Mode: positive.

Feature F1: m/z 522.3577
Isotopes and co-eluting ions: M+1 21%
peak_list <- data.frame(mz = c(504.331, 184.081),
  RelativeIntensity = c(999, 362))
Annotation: The ion is C26H53NO7P+. This scan alone may not settle the call. Some main peaks are unassigned, so the spectrum may be mixed. RT = 2705 s CE 35.

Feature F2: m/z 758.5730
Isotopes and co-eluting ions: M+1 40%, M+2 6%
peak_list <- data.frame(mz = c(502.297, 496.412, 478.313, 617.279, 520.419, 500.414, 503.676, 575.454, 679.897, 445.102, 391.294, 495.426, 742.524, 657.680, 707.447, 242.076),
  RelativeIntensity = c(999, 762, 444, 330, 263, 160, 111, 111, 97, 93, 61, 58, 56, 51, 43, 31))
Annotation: Ion formula probably C42H81NO8P+. This scan alone may not settle the call. RT = 2706 s CE 35.
Assigned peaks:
502.297 C25H45NO7P+
496.412 C26H59NO5P+

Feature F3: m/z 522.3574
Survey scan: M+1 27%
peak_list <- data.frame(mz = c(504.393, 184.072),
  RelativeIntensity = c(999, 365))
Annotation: The ion is C26H53NO7P+. This scan alone may not settle the call. Some main peaks are unassigned, so the spectrum may be mixed. RT = 2706 s CE 35.

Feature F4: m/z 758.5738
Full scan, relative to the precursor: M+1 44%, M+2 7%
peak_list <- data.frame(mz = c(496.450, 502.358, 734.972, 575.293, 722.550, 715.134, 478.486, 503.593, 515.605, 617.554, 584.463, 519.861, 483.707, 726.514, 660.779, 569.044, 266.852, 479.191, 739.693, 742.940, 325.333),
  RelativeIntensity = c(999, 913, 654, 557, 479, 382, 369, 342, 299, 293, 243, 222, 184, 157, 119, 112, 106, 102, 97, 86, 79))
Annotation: Ion formula probably C42H81NO8P+. This scan alone may not settle the call. RT = 2708 s CE 35.

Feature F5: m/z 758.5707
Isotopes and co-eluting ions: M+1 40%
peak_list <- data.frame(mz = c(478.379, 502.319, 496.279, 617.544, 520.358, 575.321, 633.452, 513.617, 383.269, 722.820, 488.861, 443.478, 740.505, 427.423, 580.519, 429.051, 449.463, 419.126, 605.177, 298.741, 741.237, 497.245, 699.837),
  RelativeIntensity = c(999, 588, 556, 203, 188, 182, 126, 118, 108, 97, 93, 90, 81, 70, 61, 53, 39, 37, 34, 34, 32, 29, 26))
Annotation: Ion formula probably C42H81NO8P+. RT = 2710 s CE 35.

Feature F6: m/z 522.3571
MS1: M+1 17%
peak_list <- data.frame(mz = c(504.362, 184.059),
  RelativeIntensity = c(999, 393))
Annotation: The ion is C26H53NO7P+. This scan alone may not settle the call. Some main peaks are unassigned, so the spectrum may be mixed. RT = 2710 s CE 35.

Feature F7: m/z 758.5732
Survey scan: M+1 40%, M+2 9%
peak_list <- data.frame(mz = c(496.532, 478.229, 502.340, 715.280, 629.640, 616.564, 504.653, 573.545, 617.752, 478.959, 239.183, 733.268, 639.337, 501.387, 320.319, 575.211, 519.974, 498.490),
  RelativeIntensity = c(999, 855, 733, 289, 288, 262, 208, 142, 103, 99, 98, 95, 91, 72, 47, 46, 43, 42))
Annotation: Ion formula probably C42H81NO8P+. This scan alone may not settle the call. RT = 2711 s CE 35.

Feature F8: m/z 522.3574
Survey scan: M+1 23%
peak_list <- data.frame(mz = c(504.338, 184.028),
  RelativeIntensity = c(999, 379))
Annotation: The ion is C26H53NO7P+. This scan alone may not settle the call. Some main peaks are unassigned, so the spectrum may be mixed. RT = 2712 s CE 35.

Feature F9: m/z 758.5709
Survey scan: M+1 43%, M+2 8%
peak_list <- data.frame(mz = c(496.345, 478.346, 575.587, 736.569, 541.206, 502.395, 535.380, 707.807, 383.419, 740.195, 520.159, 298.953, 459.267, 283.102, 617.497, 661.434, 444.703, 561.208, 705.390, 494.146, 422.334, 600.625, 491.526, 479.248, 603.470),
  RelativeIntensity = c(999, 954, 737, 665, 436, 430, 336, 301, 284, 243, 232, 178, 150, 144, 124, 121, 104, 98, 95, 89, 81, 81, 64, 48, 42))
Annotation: Ion formula probably C42H81NO8P+. This scan alone may not settle the call. Some main peaks are unassigned, so the spectrum may be mixed. RT = 2713 s CE 35.

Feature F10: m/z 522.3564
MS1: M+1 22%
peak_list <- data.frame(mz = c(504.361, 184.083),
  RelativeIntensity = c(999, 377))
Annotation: The ion is C26H53NO7P+. This scan alone may not settle the call. Some main peaks are unassigned, so the spectrum may be mixed. RT = 2714 s CE 35.

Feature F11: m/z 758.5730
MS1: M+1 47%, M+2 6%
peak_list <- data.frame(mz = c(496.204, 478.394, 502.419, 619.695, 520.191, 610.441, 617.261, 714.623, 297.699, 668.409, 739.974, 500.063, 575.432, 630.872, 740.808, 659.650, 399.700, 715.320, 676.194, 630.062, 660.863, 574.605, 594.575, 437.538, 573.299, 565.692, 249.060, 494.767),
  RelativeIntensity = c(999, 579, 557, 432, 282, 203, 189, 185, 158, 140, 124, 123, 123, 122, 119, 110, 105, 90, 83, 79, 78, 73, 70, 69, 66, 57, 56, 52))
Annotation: Ion formula probably C42H81NO8P+. This scan alone may not settle the call. Some main peaks are unassigned, so the spectrum may be mixed. RT = 2715 s CE 35.

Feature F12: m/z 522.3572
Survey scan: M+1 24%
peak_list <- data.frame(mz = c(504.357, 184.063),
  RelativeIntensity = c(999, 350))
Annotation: The ion is C26H53NO7P+. This scan alone may not settle the call. Some main peaks are unassigned, so the spectrum may be mixed. RT = 2716 s CE 35.

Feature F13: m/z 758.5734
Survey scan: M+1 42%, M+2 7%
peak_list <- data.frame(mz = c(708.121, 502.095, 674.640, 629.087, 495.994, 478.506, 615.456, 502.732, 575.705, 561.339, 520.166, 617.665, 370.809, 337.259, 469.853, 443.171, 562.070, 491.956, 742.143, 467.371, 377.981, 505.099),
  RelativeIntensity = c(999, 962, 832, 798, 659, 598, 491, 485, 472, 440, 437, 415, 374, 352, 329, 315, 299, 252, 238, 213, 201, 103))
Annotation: Ion formula probably C42H81NO8P+. This scan alone may not settle the call. Some main peaks are unassigned, so the spectrum may be mixed. RT = 2717 s CE 35.

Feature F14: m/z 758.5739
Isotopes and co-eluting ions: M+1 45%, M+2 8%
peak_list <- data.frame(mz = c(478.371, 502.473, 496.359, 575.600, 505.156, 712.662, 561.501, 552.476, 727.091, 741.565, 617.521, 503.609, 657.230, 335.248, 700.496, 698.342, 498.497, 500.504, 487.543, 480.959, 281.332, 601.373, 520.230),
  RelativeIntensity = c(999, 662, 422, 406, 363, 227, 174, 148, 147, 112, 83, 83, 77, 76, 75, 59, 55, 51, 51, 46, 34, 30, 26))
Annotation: Ion formula probably C42H81NO8P+. This scan alone may not settle the call. RT = 2718 s CE 35.

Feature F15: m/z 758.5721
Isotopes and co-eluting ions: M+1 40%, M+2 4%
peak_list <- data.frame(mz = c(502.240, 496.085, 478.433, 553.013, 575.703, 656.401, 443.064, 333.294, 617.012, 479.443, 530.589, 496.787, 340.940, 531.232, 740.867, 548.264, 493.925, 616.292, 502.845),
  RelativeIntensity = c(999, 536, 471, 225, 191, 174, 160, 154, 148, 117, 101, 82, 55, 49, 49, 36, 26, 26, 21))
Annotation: Ion formula probably C42H81NO8P+. This scan alone may not settle the call. Some main peaks are unassigned, so the spectrum may be mixed. RT = 2720 s CE 35.

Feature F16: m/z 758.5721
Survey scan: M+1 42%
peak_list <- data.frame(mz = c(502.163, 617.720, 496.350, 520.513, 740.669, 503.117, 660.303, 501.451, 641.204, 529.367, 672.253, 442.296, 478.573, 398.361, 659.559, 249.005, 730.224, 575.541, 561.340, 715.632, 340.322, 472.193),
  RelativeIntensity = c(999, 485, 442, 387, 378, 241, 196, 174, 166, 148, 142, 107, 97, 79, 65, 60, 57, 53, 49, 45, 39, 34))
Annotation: Ion formula probably C42H81NO8P+. This scan alone may not settle the call. Some main peaks are unassigned, so the spectrum may be mixed. RT = 2722 s CE 35.

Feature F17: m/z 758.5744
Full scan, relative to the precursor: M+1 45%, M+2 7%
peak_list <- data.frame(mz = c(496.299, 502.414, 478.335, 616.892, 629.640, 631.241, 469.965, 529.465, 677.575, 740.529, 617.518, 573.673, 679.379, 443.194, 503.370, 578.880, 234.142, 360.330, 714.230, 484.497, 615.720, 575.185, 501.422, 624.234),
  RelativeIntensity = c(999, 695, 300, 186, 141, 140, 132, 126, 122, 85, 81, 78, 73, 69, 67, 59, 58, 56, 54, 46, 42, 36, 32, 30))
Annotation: Ion formula probably C42H81NO8P+. RT = 2724 s CE 35.
Assigned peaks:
617.518 C39H69O5+
529.465 C35H61O3+
496.299 C23H47NO8P+

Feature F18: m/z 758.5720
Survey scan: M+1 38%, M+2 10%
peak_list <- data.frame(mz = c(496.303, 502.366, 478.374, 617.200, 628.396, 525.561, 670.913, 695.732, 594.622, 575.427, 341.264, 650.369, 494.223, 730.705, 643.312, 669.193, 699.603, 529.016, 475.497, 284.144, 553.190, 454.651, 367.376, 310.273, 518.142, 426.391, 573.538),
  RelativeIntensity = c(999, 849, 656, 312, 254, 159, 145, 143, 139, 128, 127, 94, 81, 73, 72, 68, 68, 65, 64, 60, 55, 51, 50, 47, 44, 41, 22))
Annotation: Ion formula probably C42H81NO8P+. RT = 2726 s CE 35.
Assigned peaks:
594.622 C39H80NO2+
525.561 C35H73O2+
502.366 C27H53NO5P+
496.303 C23H47NO8P+
426.391 C26H52NO3+
310.273 C19H36NO2+
284.144 C21H18N+

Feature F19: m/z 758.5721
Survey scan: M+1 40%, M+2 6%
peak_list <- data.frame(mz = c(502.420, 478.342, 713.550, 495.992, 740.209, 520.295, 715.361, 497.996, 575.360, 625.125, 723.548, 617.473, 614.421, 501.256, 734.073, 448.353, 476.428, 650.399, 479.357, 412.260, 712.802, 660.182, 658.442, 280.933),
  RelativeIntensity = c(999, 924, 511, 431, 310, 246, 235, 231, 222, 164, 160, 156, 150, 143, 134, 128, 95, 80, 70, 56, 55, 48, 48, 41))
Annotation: Ion formula probably C42H81NO8P+. This scan alone may not settle the call. RT = 2729 s CE 35.

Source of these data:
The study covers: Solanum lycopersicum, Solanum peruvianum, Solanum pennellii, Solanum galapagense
MS platform: LTQ-FT (Thermo Fisher Scientific)
This injection: organism: Solanum pimpinellifolium; cultivar: LA1589; tissue: fruit
Title: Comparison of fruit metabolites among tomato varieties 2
